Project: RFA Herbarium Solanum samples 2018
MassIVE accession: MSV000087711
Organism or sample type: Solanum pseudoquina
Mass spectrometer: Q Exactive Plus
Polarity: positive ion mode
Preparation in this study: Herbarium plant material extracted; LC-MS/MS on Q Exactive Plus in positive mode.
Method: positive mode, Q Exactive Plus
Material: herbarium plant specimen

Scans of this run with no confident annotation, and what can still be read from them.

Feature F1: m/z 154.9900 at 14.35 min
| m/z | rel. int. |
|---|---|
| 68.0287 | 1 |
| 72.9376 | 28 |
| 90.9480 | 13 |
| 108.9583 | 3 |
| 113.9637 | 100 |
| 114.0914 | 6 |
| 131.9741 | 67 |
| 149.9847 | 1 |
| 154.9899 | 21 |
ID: Reads as inorganic or metal-containing ion.

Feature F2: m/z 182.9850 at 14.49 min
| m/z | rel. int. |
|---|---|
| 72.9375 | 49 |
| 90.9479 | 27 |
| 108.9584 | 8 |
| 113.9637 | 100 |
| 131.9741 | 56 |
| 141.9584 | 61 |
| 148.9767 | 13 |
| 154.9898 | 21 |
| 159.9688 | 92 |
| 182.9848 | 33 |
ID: Reads as inorganic or metal-containing ion.

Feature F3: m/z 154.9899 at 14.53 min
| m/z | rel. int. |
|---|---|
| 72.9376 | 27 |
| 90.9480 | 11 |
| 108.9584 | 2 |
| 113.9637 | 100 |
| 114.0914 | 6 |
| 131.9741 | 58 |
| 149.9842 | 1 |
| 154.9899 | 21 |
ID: Reads as inorganic or metal-containing ion.

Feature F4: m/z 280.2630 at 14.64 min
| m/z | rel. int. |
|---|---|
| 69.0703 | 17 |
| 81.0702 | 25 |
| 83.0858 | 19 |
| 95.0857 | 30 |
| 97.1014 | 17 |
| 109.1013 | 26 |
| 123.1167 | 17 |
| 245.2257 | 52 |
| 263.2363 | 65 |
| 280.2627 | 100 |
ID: C18H34NO+; most likely C18H33NO as [M+H]+. No structure assigned.
Peak formulas, by exact mass: 280.2627 = precursor; 263.2363 = C18H31O+; 245.2257 = C18H29+; 123.1167 = C9H15+; 109.1013 = C8H13+; 97.1014 = C7H13+; 95.0857 = C7H11+; 83.0858 = C6H11+; 81.0702 = C6H9+; 69.0703 = C5H9+

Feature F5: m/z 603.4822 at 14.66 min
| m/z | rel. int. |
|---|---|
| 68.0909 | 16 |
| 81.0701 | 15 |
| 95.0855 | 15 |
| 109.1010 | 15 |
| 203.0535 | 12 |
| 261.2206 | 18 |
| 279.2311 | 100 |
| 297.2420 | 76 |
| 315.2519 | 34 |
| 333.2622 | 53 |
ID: Tentative composition C34H67O8+.
Chance of each structure for C34H66O8 [M+H]+: 1-(alpha-glucosyl)-3-keto-(1,27R)-octacosanediol, CC(O)CCCCCCCCCCCCCCCCCCCCCCCC(=O)CCOC1OC(CO)C(O)C(O)C1O: 15%; something else: 85%
Peak formulas, by exact mass: 333.2622 = C18H37O5+; 315.2519 = C18H35O4+; 297.2420 = C18H33O3+; 279.2311 = C18H31O2+; 261.2206 = C18H29O+; 109.1010 = C8H13+; 95.0855 = C7H11+; 81.0701 = C6H9+

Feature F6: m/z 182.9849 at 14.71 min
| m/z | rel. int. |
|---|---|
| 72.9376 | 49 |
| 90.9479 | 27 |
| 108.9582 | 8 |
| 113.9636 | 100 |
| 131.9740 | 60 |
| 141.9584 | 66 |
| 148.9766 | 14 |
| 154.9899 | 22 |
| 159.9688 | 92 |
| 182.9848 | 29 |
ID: Reads as inorganic or metal-containing ion.

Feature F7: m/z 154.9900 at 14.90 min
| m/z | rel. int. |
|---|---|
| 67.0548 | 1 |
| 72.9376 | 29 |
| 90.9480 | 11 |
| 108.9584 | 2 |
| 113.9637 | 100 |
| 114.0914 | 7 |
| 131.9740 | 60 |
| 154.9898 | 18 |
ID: Reads as inorganic or metal-containing ion.

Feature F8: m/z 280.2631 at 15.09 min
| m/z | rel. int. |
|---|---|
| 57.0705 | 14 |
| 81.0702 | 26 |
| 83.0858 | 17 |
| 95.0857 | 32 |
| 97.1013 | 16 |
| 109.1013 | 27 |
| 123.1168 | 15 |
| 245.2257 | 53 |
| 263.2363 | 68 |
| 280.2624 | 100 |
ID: C18H34NO+; most likely C18H33NO as [M+H]+. No structure assigned.
Peak formulas, by exact mass: 280.2624 = precursor; 263.2363 = C18H31O+; 245.2257 = C18H29+; 123.1168 = C9H15+; 109.1013 = C8H13+; 97.1013 = C7H13+; 95.0857 = C7H11+; 83.0858 = C6H11+; 81.0702 = C6H9+; 57.0705 = C4H9+

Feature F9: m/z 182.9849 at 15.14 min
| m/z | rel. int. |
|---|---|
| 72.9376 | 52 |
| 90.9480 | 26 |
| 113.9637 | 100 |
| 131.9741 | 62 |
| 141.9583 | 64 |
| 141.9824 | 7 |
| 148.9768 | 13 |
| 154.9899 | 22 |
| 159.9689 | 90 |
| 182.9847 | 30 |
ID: Reads as inorganic or metal-containing ion.

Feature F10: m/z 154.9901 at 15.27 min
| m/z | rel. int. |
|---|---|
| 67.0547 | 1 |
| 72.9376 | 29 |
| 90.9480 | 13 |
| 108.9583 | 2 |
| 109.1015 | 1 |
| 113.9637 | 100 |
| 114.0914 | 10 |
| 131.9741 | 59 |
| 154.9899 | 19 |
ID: Reads as inorganic or metal-containing ion.

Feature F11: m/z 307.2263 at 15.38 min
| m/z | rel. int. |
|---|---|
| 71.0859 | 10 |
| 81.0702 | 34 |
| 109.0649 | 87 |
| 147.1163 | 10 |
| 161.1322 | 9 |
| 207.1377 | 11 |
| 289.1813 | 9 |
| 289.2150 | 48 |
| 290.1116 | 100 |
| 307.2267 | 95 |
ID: The ion is C19H31O3+.
Peak formulas, by exact mass: 307.2267 = precursor; 289.2150 = C19H29O2+; 207.1377 = C13H19O2+; 161.1322 = C12H17+; 147.1163 = C11H15+; 109.0649 = C7H9O+; 81.0702 = C6H9+; 71.0859 = C5H11+

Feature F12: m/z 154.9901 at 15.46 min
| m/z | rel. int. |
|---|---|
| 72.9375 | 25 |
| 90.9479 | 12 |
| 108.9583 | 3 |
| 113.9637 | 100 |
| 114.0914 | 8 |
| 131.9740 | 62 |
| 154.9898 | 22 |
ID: Reads as inorganic or metal-containing ion.

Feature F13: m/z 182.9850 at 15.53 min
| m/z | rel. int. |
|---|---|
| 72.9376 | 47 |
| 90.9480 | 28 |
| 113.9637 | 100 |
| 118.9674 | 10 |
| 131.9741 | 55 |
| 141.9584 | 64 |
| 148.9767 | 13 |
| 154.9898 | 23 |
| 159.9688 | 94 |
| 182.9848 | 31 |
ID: Reads as inorganic or metal-containing ion.

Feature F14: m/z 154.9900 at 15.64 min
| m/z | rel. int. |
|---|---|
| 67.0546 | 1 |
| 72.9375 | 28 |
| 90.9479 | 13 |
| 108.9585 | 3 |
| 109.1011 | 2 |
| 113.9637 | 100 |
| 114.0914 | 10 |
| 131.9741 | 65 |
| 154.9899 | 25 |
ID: Reads as inorganic or metal-containing ion.

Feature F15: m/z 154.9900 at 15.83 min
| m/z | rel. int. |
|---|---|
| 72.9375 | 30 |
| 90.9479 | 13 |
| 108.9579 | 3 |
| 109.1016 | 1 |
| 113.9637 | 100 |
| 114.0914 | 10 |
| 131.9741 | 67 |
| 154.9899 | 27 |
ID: Reads as inorganic or metal-containing ion.

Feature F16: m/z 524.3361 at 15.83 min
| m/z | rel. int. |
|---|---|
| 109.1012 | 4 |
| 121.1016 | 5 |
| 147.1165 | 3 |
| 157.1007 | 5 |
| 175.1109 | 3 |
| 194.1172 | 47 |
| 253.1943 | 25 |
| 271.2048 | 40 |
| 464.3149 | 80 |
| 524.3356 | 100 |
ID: Tentative composition C32H46NO5+.
Peak formulas, by exact mass: 524.3356 = precursor; 464.3149 = C30H42NO3+; 271.2048 = C19H27O+; 253.1943 = C19H25+; 194.1172 = C11H16NO2+; 157.1007 = C12H13+; 147.1165 = C11H15+; 121.1016 = C9H13+; 109.1012 = C8H13+

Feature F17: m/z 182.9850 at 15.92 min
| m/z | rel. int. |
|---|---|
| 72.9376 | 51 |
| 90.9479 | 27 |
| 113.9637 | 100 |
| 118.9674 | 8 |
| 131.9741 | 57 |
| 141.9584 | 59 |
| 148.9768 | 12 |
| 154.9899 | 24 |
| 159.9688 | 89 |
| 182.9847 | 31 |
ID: Reads as inorganic or metal-containing ion.

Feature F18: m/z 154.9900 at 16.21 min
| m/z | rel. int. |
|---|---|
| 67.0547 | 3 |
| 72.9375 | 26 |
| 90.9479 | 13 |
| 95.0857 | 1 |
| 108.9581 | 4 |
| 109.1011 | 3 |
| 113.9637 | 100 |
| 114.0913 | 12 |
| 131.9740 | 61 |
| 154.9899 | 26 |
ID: Reads as inorganic or metal-containing ion.

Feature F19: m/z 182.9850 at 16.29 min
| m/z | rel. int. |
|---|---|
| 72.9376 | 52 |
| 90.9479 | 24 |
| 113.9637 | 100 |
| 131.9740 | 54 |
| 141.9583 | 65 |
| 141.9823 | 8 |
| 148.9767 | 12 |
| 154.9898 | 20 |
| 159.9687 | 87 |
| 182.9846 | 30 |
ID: Reads as inorganic or metal-containing ion.

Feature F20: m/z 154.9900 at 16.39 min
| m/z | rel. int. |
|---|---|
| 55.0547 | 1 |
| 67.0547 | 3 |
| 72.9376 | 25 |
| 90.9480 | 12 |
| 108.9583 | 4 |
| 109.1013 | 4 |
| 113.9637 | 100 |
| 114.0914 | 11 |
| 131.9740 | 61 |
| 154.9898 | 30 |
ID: Reads as inorganic or metal-containing ion.

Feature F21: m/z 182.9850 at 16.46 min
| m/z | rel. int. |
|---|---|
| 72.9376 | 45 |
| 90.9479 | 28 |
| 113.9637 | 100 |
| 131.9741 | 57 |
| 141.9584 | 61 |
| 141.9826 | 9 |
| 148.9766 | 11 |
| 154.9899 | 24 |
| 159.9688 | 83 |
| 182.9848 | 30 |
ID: Reads as inorganic or metal-containing ion.

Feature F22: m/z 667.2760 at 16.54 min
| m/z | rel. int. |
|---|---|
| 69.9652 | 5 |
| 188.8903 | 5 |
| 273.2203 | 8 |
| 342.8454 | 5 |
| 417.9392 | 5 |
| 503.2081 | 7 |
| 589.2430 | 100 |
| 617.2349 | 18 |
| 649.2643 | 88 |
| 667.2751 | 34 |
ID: C37H39N4O8+; most likely C37H38N4O8 as [M+H]+. No structure assigned.
Peak formulas, by exact mass: 667.2751 = precursor; 649.2643 = C37H37N4O7+; 589.2430 = C35H33N4O5+; 503.2081 = C31H27N4O3+; 273.2203 = C19H29O+

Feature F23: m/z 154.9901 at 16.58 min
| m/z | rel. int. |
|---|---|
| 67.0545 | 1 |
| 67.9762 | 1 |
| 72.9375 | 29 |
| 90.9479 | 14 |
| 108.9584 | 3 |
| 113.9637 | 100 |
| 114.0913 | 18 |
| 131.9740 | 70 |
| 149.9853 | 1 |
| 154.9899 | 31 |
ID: Reads as inorganic or metal-containing ion.

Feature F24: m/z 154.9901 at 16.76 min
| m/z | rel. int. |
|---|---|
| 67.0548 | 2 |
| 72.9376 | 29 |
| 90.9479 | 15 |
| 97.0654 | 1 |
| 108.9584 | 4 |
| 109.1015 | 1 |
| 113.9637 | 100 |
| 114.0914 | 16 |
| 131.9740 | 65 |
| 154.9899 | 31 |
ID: Reads as inorganic or metal-containing ion.

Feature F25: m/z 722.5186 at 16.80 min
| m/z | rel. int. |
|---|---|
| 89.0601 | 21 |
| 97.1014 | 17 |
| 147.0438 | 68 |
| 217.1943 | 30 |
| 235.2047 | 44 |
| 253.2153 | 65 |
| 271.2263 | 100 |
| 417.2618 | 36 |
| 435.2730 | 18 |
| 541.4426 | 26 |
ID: Fragments with one fitting formula: 97.1014 C7H13+, 89.0601 C4H9O2+. Possible markers: 89.0601 (polyethylene glycol unit).

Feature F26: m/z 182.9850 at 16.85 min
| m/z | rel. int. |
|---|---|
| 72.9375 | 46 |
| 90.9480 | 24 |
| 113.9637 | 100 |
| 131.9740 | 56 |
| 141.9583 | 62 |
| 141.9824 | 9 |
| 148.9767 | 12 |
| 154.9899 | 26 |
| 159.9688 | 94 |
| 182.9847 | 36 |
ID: Reads as inorganic or metal-containing ion.

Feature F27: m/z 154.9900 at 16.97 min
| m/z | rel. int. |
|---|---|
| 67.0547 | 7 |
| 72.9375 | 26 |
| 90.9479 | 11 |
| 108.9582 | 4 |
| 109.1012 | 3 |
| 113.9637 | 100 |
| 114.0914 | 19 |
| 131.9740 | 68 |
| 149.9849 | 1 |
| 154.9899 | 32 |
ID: Reads as inorganic or metal-containing ion.

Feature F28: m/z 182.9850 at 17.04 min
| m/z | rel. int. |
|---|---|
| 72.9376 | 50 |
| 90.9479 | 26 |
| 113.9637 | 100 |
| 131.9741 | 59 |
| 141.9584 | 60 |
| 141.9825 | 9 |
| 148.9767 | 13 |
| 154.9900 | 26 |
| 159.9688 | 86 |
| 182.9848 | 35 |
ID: Reads as inorganic or metal-containing ion.

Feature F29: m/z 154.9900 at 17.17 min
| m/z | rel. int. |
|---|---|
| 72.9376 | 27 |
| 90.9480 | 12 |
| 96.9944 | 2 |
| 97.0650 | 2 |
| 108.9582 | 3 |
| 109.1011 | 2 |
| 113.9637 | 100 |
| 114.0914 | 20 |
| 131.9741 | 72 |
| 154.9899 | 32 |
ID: Reads as inorganic or metal-containing ion.

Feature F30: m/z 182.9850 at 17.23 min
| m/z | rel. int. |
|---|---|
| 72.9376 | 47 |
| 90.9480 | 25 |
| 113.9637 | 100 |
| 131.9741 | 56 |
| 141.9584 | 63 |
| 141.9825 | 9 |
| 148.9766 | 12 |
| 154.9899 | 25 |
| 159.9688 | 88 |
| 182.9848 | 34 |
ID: Reads as inorganic or metal-containing ion.

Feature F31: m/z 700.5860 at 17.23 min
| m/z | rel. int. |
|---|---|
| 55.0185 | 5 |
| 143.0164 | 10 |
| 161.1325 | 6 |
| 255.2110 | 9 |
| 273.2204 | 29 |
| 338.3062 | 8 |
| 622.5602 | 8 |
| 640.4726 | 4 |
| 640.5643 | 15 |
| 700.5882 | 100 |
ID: Losses from the precursor: C2H4O2 to 640.5643. Fragments with one fitting formula: 161.1325 C12H17+.

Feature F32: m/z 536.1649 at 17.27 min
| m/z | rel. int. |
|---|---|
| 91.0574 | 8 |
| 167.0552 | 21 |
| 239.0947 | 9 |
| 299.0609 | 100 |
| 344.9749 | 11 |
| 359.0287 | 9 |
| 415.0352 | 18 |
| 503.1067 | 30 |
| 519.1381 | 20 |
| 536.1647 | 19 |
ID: Reads as siloxane background ion.

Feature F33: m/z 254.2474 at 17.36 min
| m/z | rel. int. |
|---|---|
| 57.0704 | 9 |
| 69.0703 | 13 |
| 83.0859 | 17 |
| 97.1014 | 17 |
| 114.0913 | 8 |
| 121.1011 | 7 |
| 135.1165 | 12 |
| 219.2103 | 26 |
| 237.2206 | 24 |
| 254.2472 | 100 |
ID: C16H32NO+; most likely C16H31NO as [M+H]+. No structure assigned.
Peak formulas, by exact mass: 254.2472 = precursor; 237.2206 = C16H29O+; 219.2103 = C16H27+; 135.1165 = C10H15+; 121.1011 = C9H13+; 114.0913 = C6H12NO+; 97.1014 = C7H13+; 83.0859 = C6H11+; 69.0703 = C5H9+; 57.0704 = C4H9+

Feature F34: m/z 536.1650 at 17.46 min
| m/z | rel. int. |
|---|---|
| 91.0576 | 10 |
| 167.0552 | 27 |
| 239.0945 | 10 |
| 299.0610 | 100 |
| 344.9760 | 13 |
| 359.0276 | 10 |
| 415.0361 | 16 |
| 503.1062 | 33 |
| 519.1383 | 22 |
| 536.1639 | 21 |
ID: Reads as siloxane background ion.
